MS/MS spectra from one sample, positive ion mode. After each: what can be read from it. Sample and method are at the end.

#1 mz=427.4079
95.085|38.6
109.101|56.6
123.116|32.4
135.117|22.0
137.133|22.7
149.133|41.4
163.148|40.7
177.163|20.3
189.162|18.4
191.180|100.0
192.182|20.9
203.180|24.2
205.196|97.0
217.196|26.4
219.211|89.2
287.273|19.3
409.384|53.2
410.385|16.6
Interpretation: Low-mass fragments fit 137.133 C10H17+, 135.117 C10H15+. Candidate ion formulas, none certain: C29H51N2+ (80% of fragment height). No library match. RT 16.6 min.

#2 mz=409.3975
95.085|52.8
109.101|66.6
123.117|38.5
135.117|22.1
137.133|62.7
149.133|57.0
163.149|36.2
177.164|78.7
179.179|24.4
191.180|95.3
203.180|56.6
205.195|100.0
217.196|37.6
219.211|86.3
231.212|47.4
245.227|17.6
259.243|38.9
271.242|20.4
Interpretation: Formula: undetermined. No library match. RT 16.6 min.

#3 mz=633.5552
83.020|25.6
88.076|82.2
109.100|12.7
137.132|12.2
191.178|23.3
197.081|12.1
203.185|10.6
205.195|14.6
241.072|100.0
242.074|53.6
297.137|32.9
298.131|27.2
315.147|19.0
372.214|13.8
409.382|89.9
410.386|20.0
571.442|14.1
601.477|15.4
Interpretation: Low-mass fragments fit 88.076 C4H10NO+. Formula: undetermined. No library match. RT 16.7 min.

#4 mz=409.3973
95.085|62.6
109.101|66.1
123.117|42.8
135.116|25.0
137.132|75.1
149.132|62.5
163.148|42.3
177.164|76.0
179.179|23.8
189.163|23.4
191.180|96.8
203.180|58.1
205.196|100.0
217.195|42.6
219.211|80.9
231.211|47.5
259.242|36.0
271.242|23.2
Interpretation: Formula: undetermined. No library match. RT 16.7 min.

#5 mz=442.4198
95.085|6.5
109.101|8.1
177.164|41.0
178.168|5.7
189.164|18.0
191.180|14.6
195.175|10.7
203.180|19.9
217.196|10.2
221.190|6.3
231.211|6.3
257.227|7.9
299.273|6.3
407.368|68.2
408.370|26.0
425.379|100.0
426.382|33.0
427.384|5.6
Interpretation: Best ion formula, uncertain: C27H56NO3+. The call may need more than this one scan. Much of the strong signal is not assigned to this ion. RT 16.7 min.

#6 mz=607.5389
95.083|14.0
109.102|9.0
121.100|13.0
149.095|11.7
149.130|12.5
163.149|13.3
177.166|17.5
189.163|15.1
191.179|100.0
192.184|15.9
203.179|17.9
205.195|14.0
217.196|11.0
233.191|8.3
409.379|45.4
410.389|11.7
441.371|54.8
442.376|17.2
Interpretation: Low-mass fragments fit 109.102 C8H13+. Candidate ion formulas, none certain: C37H71N2O4+ (86% of fragment height); C42H71O2+ (86% of fragment height). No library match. RT 16.7 min.

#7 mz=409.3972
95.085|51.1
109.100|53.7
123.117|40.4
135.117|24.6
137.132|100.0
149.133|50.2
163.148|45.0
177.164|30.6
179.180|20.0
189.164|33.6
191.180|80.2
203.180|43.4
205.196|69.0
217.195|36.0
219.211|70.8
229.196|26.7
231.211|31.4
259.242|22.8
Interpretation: Formula: undetermined. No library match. RT 16.8 min.

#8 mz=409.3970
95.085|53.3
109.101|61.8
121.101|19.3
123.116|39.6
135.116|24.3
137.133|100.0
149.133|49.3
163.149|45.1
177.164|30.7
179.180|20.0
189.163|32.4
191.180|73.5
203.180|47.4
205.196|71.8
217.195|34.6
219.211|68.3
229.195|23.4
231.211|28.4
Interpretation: Formula: undetermined. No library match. RT 16.8 min.

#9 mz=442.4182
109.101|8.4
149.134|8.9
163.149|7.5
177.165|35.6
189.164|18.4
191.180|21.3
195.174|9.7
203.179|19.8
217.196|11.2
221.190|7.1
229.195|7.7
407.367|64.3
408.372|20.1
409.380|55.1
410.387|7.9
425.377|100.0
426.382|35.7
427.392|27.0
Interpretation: Formula: undetermined. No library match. RT 16.8 min.

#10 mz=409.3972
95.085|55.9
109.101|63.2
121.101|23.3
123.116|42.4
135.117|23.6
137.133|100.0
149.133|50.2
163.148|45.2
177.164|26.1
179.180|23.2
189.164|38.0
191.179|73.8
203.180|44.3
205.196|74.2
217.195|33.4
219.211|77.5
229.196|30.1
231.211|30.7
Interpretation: Low-mass fragments fit 137.133 C10H17+. Formula: undetermined. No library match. RT 16.8 min.

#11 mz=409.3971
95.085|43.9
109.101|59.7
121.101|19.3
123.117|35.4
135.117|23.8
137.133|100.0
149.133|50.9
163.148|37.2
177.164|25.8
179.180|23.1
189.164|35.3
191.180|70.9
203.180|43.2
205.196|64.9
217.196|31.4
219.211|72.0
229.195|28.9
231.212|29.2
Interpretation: Formula: undetermined. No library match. RT 16.8 min.

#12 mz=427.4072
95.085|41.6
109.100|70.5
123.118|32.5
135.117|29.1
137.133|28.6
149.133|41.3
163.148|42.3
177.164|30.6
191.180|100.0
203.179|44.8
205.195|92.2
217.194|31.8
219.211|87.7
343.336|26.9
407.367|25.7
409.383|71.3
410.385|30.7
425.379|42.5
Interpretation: Low-mass fragments fit 123.118 C9H15+. Candidate ion formulas, none certain: C29H51N2+ (80% of fragment height). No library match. RT 16.9 min.

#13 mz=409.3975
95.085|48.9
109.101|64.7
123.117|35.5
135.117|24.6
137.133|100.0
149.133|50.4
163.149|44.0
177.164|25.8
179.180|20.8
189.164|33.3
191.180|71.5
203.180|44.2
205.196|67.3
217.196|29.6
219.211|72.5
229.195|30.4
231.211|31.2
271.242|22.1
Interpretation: Low-mass fragments fit 135.117 C10H15+. Formula: undetermined. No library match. RT 16.9 min.

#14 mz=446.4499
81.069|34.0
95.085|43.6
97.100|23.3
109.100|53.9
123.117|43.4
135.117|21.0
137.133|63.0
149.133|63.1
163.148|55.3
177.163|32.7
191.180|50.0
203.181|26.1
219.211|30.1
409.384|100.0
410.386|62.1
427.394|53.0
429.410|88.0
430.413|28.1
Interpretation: Low-mass fragments fit 135.117 C10H15+, 123.117 C9H15+, 97.100 C7H13+. Formula: undetermined. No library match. RT 16.9 min.

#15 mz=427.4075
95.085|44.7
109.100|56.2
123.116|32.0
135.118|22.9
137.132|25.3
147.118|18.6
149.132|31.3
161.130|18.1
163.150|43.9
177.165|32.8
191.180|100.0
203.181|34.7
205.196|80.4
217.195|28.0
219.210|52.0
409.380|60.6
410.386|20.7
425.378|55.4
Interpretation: Low-mass fragments fit 135.118 C10H15+. Formula: undetermined. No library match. RT 16.9 min.

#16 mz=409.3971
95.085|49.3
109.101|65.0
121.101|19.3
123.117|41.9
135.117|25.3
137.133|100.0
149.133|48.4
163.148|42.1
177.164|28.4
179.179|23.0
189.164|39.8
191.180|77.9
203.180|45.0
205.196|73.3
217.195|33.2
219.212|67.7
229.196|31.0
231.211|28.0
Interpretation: Low-mass fragments fit 137.133 C10H17+. Formula: undetermined. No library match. RT 16.9 min.

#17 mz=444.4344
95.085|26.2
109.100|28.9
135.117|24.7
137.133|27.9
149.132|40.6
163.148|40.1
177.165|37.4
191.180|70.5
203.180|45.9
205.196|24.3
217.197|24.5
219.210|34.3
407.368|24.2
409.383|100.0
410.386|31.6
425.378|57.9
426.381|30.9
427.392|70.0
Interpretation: Low-mass fragments fit 137.133 C10H17+. Formula: undetermined. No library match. RT 16.9 min.

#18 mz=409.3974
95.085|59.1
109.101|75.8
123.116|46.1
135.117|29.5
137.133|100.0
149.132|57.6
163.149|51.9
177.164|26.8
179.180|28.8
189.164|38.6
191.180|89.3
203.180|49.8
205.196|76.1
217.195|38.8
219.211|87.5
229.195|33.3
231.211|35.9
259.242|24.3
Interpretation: Low-mass fragments fit 137.133 C10H17+, 135.117 C10H15+. Formula: undetermined. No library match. RT 16.9 min.

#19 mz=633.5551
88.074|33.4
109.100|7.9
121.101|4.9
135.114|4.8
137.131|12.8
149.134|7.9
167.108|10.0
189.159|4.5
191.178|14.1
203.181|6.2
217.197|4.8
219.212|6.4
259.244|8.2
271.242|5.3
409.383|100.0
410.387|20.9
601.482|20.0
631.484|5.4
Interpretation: Low-mass fragments fit 88.074 C4H10NO+. Formula: undetermined. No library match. RT 16.9 min.

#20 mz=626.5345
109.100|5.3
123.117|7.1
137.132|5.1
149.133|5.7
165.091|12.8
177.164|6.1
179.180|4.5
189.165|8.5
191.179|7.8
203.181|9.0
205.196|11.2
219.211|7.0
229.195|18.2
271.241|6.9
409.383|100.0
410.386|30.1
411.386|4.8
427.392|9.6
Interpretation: Best ion formula, uncertain: C37H72NO6+. This scan alone may not settle the call. Much of the strong signal is not assigned to this ion. RT 16.9 min.

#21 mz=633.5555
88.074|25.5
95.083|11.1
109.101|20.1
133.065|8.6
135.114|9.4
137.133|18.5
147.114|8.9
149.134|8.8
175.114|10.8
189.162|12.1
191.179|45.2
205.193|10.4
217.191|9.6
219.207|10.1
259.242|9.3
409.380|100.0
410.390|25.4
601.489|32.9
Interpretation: Low-mass fragments fit 137.133 C10H17+, 88.074 C4H10NO+. Formula: undetermined. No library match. RT 17.0 min.

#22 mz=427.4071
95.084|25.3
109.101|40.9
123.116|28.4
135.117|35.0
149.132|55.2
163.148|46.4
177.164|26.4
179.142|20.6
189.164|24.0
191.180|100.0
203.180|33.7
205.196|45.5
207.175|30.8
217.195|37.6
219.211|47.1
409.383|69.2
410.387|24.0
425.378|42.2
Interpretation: Formula: undetermined. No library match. RT 17.0 min.

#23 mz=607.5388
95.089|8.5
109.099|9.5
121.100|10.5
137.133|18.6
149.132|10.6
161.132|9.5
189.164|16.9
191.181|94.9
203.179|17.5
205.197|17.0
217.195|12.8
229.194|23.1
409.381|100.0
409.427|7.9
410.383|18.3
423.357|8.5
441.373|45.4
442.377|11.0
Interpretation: Low-mass fragments fit 137.133 C10H17+. Candidate ion formulas, none certain: C37H71N2O4+ (86% of fragment height); C42H71O2+ (85% of fragment height). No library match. RT 17.0 min.

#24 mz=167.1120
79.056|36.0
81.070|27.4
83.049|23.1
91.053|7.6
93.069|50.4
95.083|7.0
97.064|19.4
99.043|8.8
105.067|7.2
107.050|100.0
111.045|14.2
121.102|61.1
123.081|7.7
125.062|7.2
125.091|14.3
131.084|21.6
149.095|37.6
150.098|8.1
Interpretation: Formula: undetermined. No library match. RT 17.0 min.

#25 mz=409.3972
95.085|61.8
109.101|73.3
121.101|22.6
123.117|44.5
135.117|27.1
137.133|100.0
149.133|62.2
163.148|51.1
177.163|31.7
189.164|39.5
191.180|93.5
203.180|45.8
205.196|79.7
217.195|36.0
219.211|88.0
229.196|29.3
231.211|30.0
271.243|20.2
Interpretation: Formula: undetermined. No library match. RT 17.0 min.

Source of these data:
Organism: Euphorbia globosa
Instrument: Maxis II q-TOF
Preparation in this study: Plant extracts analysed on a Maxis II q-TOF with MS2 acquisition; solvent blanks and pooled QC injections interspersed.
Project: Various plant parts
Tags: Euphorbia, LC-MS
